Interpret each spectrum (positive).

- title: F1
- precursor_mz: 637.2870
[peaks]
145.102(62) = C11H13+
157.104(66)
159.120(83)
161.062(71)
265.123(65) = C18H17O2+
369.202(116)
371.184(74) = C22H27O5+
397.203(66) = C24H29O5+
415.212(430) = C24H31O6+
416.212(119)
457.222(147) = C26H33O7+ (C6H12O6 lost)
475.233(999) = C26H35O8+ (C6H10O5 lost)
476.237(298)
637.286(107) = C32H45O13+ (precursor)
ID: C32H45O13+; most likely C32H44O13 as [M+H]+. No structure assigned. RT 256 s.

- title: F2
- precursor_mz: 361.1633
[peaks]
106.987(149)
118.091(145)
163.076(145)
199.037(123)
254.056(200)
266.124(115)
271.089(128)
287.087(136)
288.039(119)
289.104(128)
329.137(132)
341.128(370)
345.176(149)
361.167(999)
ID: Tentative composition C20H25O6+. Another ion of the same compound would help confirm this. Some main peaks are unassigned, so the spectrum may be mixed. RT 255 s.

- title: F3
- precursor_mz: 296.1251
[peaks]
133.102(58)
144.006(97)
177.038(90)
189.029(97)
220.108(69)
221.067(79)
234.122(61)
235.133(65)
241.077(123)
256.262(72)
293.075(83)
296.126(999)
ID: The ion is C16H19NNaO3+. Another ion of the same compound would help confirm this. RT 248 s.

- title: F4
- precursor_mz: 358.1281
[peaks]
149.050(50)
163.075(83) = C10H11O2+ (C9H9NO4 lost)
187.060(83) = C8H11O5+ (C11H9NO lost)
195.046(54)
215.058(72)
243.058(112)
256.056(49)
286.072(406) = C15H12NO5+ (C4H8O lost)
287.071(148) = C19H11O3+ (H9NO3 lost)
295.120(54)
312.134(52)
337.109(60)
338.280(60)
358.127(999) = C19H20NO6+ (precursor)
ID: Tentative composition C19H20NO6+. Likely class: Quinolines and derivatives. RT 252 s.

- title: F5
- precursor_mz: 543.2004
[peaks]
141.831(63)
213.042(307)
243.105(92) = C8H19O8+
258.087(55)
281.081(179)
282.079(55)
282.112(118)
283.096(999)
284.091(92)
284.123(73)
301.104(280) = C15H18NaO5+
323.983(54)
451.502(63)
498.489(121)
ID: The ion is C30H32NaO8+. This scan alone may not settle the call. RT 239 s.

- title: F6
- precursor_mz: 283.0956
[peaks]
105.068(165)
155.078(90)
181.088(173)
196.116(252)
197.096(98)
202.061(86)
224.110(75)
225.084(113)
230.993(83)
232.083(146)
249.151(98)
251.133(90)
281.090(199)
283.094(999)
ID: Tentative composition C15H16NaO4+. Another ion of the same compound would help confirm this. RT 242 s.

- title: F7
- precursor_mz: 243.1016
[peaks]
131.045(43)
159.048(34)
169.062(22)
173.059(37) = C11H9O2+ (C4H6O lost)
175.039(58) = C10H7O3+ (C5H8 lost)
187.040(55) = C11H7O3+ (C4H8 lost)
189.056(239) = C11H9O3+ (C4H6 lost)
190.067(23)
199.043(23)
201.056(73) = C12H9O3+ (C3H6 lost)
203.068(70)
213.053(53) = C13H9O3+ (C2H6 lost)
228.076(26)
243.102(999) = C15H15O3+ (precursor)
ID: The ion is C15H15O3+. This scan alone may not settle the call. RT 236 s.

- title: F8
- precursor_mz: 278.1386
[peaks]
177.056(95) = C10H9O3+ (C5H11NO lost)
185.063(46)
187.038(88)
189.054(211) = C11H9O3+ (C4H11NO lost)
190.051(49) = C10H8NO3+ (C5H12O lost)
201.057(97)
213.045(44)
221.046(51)
230.953(49)
233.070(49)
243.101(999) = C15H15O3+ (H2O + NH3 lost)
243.207(60)
244.106(306)
259.172(70)
ID: Tentative composition C15H20NO4+. This scan alone may not settle the call. RT 237 s.

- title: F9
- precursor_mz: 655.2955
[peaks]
161.059(193) = C10H9O2+
207.067(136)
239.147(136) = C10H23O6+
249.127(159) = C18H17O+
365.128(136) = C11H25O13+
369.205(220) = C23H29O4+
397.207(117) = C17H33O10+
415.214(804) = C24H31O6+
416.219(134)
457.220(277) = C26H33O7+ (C6H14O7 lost)
475.232(999) = C26H35O8+ (C6H12O6 lost)
476.237(439)
637.284(118) = C32H45O13+ (H2O lost)
637.310(117)
ID: Tentative composition C32H47O14+. RT 251 s.

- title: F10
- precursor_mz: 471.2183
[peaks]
83.051(11)
169.120(12) = C8H18NaO2+
187.099(19)
224.115(11)
227.089(150) = C9H16NaO5+
245.052(13) = C6H13O10+
245.137(51)
253.095(11)
267.119(108) = C12H20NaO5+
268.126(21)
413.179(20)
443.836(32)
454.125(17)
471.220(999) = C21H36NaO10+ (precursor)
ID: C21H36NaO10+; most likely C21H36O10 as [M+Na]+. No structure assigned. This scan alone may not settle the call. RT 252 s.

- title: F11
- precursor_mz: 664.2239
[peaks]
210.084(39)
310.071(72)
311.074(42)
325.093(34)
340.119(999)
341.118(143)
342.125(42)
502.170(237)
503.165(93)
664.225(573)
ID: Mass differences fit C6H10O5 to 502.170, C12H20O10 to 340.119. RT 241 s.

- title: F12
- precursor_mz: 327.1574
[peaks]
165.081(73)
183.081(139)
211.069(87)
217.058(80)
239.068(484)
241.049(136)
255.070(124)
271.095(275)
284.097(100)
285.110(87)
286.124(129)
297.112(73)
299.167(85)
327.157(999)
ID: Tentative composition C20H23O4+. RT 238 s.

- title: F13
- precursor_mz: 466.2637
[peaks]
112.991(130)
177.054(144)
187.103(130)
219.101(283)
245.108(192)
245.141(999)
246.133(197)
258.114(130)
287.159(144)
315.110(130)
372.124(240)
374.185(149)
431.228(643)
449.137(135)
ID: The ion is C21H40NO10+. This scan alone may not settle the call. RT 254 s.

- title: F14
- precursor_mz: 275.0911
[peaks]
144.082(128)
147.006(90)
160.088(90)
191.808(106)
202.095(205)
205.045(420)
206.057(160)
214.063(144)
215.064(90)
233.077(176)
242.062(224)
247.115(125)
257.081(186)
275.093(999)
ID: C15H15O5+; most likely C15H14O5 as [M+H]+. No structure assigned. RT 240 s.

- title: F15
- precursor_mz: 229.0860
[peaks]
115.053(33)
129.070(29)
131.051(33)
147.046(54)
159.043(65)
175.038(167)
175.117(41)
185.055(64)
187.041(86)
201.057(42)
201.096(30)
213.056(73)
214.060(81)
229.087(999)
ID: The ion is C14H13O3+. RT 240 s.

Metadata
Organism: Citrus sinensis
Acquired on: maXis 4G
Preparation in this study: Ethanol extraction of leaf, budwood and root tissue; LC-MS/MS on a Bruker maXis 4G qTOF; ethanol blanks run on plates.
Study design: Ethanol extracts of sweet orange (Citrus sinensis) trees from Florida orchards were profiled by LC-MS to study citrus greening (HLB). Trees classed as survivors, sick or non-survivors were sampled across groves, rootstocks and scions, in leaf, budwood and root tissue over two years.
Extract: ethanol
Health: Sick
Material: Roots
Disease rating: 3
Genotype: rootstock Swingle
Strain: Hamlin scion
Setting: orchard grove
Project: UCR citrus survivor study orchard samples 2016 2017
